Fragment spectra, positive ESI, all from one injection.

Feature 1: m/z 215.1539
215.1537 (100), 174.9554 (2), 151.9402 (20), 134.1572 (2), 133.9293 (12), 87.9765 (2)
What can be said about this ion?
Likely inorganic or metal-containing ion. Eluted at 575 s.

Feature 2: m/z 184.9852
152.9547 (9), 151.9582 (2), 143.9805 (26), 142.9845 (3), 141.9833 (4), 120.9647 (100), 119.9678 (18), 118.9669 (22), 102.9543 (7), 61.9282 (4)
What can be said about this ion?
Likely inorganic or metal-containing ion. Eluted at 574 s.

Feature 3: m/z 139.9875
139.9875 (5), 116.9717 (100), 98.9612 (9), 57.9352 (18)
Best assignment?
Likely inorganic or metal-containing ion. Eluted at 588 s.

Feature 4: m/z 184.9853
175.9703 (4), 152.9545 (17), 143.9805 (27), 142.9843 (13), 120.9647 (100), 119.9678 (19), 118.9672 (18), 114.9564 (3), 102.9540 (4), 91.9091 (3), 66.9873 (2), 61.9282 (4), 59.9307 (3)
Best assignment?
Likely inorganic or metal-containing ion. Eluted at 594 s.

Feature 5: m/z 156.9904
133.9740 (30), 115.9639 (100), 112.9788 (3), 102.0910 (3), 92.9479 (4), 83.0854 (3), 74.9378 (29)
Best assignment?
Likely inorganic or metal-containing ion. Eluted at 580 s.

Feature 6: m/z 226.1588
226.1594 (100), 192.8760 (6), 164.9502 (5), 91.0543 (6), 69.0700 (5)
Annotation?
Ion formula C16H20N+; adduct and structure open. Eluted at 571 s.

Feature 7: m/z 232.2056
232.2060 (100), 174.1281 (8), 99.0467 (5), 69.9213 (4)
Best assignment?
C16H26N+; most likely C16H25N as [M+H]+. No structure assigned. Eluted at 589 s.

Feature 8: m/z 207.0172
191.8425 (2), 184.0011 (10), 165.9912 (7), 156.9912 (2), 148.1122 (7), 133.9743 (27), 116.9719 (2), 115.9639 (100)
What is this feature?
Likely inorganic or metal-containing ion. Eluted at 574 s.

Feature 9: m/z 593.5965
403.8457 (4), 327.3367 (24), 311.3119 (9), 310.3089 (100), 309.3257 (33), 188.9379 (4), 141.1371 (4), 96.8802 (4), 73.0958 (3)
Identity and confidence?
Ion formula C38H77N2O2+; adduct and structure open. Eluted at 577 s.

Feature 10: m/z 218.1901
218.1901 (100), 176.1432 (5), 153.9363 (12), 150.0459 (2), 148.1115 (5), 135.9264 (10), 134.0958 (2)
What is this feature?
Ion formula C15H24N+; adduct and structure open. A better scan would help confirm this. Eluted at 569 s.

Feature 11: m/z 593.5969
327.3374 (21, C20H43N2O+), 311.3134 (12), 310.3090 (100, C20H40NO+), 309.3249 (24), 149.9411 (3)
Identity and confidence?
[M+H]+ of C38H76N2O2; probably CCCCCCCCCCCCCCCCCC(=O)NCCNC(=O)CCCCCCCCCCCCCCCCC or a near isomer. Class: Fatty Acyls. Eluted at 598 s.
Ranked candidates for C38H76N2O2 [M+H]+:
  CCCCCCCCCCCCCCCCCC(=O)NCCNC(=O)CCCCCCCCCCCCCCCCC, p=0.75
  not listed, p=0.25

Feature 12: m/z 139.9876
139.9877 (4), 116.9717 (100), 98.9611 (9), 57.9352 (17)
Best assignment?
Likely inorganic or metal-containing ion. Eluted at 578 s.

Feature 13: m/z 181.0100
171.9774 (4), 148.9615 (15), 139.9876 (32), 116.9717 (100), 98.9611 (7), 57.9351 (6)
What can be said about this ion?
Likely inorganic or metal-containing ion. Eluted at 578 s.

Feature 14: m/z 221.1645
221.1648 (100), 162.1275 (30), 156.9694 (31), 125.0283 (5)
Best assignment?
C13H21N2O+; most likely C13H20N2O as [M+H]+. No structure assigned. Eluted at 573 s.

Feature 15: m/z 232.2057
232.2059 (100, precursor), 174.1276 (15, C12H16N+ (loss of C4H10)), 162.1264 (5), 158.9162 (4), 87.0458 (4)
What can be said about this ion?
C16H26N+; most likely C16H25N as [M+H]+. No structure assigned. Eluted at 579 s.

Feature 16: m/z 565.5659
393.9723 (7), 347.0486 (7), 327.3365 (24, C20H43N2O+), 310.3094 (95, C20H40NO+), 309.3259 (23, C20H41N2+), 299.3048 (24, C18H39N2O+), 282.2780 (100, C18H36NO+), 281.2936 (42), 166.1062 (5), 131.9621 (5), 119.8891 (5)
Identity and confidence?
[M+H]+ of C36H72N2O2; probably N-[2-(hexadecanoylamino)ethyl]octadecanamide, CCCCCCCCCCCCCCCCCC(=O)NCCNC(=O)CCCCCCCCCCCCCCC or a near isomer. Class: Fatty Acyls. Eluted at 596 s.
Ranked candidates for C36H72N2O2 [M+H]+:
  N-[2-(hexadecanoylamino)ethyl]octadecanamide, CCCCCCCCCCCCCCCCCC(=O)NCCNC(=O)CCCCCCCCCCCCCCC, p=0.73
  not listed, p=0.27

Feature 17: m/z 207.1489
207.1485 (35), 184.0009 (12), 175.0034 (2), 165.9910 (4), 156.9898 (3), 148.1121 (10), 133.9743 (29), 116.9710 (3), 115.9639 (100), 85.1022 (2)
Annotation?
Tentative composition C12H19N2O+. This ion alone may not settle the call. Eluted at 571 s.

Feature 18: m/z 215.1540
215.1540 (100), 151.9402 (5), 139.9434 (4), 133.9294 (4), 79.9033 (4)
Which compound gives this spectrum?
Tentative composition C14H19N2+. Eluted at 596 s.

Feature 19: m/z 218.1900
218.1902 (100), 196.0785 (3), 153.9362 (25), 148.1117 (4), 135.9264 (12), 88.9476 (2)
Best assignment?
Tentative composition C15H24N+. A better scan would help confirm this. Eluted at 581 s.

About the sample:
Sample origin: Rattus norvegicus
Mass spectrometer: Q Exactive
Preparation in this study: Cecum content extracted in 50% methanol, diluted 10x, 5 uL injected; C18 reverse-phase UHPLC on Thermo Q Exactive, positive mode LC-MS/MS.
Sample metadata: extract: 50% MeOH; setting: site NY; material: cecum; method: C18 reverse phase, positive mode, Q Exactive
Project: CMI - SEED - Cecum Metabolomics
